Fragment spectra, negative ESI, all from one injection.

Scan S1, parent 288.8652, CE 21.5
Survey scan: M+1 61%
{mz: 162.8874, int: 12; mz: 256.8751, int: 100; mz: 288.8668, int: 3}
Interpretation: Reads as inorganic or metal-containing ion. A better scan would help confirm this. Elutes at 36.9 min.

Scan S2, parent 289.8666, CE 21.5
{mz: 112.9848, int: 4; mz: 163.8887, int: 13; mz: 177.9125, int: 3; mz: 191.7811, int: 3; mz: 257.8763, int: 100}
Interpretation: Reads as inorganic or metal-containing ion. A better scan would help confirm this. Elutes at 36.9 min.

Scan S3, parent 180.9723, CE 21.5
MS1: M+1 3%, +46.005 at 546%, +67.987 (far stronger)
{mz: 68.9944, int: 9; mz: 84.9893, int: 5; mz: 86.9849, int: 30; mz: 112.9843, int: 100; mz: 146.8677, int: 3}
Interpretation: Reads as inorganic or metal-containing ion. Elutes at 36.9 min.

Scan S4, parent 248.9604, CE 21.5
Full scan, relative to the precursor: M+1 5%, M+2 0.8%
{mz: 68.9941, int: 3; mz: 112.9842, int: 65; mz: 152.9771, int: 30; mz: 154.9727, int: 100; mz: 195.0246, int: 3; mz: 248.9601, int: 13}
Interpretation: Reads as inorganic or metal-containing ion. Elutes at 36.9 min.

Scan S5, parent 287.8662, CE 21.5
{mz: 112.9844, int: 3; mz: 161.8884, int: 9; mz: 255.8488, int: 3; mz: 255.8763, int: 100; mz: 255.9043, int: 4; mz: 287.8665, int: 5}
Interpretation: Reads as inorganic or metal-containing ion. A better scan would help confirm this. Elutes at 36.9 min.

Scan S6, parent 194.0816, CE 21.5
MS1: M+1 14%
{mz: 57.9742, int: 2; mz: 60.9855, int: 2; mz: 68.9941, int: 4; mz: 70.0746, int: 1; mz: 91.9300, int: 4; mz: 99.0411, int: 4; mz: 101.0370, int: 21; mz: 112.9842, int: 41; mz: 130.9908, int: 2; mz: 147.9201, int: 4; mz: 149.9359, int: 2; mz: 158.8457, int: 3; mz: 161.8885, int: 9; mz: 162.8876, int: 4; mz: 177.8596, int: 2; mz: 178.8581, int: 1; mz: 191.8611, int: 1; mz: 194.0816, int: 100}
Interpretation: Reads as inorganic or metal-containing ion. A better scan would help confirm this. Elutes at 36.9 min.

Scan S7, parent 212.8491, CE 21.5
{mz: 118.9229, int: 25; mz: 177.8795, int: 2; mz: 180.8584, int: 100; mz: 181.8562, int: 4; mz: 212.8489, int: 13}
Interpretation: Reads as inorganic or metal-containing ion. Elutes at 36.9 min.

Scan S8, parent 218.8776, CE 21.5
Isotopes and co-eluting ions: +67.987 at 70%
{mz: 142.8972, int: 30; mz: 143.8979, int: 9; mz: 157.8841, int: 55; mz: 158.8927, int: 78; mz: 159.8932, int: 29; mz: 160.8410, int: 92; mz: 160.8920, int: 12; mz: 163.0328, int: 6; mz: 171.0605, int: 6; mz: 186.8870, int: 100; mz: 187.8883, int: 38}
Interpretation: Reads as inorganic or metal-containing ion. Elutes at 36.9 min.

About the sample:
Organism or sample type: Solanum lycopersicum
Mass spectrometer: Thermo Q Exactive Plus Orbitrap
Treatment: control (no waterlogging)
Strain: Moneymaker
Method: C30 reversed phase, negative mode
Extract: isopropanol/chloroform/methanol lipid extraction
Material: roots
Sample: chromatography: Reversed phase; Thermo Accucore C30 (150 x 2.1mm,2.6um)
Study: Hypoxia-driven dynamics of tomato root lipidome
